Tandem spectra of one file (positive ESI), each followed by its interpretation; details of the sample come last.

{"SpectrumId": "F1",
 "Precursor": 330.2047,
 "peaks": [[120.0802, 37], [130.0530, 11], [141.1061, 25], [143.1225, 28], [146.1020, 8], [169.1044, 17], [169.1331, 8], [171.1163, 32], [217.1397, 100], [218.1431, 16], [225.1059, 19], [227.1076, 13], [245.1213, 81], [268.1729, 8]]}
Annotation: By mass alone: 171.1163 C13H15+, 120.0802 C8H10N+. Often a marker: 120.0802 (phenylalanine immonium); isomers are possible. Eluted at 219 s.

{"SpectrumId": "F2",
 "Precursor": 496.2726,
 "peaks": [[169.0597, 9, "C7H9N2O3+"], [183.0714, 21], [183.1476, 100, "C10H19N2O+"], [184.1540, 10, "C8H18N5+"], [211.1502, 10], [238.1237, 16], [266.1065, 92, "C7H16N5O6+"], [266.1178, 95, "C17H16NO2+"], [267.1052, 14], [351.1806, 79], [351.2156, 75], [352.1845, 15], [352.2238, 16], [379.2156, 8, "C15H31N4O7+ loss of C8H7N"]]}
Annotation: C23H38N5O7+; most likely C23H37N5O7 as [M+H]+. No structure assigned. Class: Polypeptides. This scan alone may not settle the call. Estimated probability 0.92. Eluted at 221 s.
Possible structures for C23H37N5O7 [M+H]+ (probability): CCC(C)C(NC(=O)C1CCCN1C(=O)CNC(=O)C1CCC(=O)N1)C(=O)NC(C(=O)O)C(C)C (in silico) (13%) | CC(C)CC(NC(=O)C1CCCN1C(=O)CNC(=O)C1CCC(=O)N1)C(=O)NC(C(=O)O)C(C)C (in silico) (3%) | other (84%)

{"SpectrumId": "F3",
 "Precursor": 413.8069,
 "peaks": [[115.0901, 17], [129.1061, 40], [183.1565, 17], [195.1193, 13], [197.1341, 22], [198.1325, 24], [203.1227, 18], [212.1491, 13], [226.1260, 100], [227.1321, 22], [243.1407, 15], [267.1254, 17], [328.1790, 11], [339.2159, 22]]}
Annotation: Unassigned. Eluted at 237 s.

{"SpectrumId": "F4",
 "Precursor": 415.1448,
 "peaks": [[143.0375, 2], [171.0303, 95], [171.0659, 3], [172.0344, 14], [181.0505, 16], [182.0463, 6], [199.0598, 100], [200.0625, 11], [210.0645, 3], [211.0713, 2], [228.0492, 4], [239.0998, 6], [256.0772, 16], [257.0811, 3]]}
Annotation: Formula candidates: C16H23N4O9+ (score 0.25, explains 95%). Eluted at 362 s.

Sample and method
Organism or sample type: Staphylococcus aureus
Instrument: impact
Sample: medium: CA-MHB; time: 3.0 h; method: positive polarity, MS2; strain: LAC
Project: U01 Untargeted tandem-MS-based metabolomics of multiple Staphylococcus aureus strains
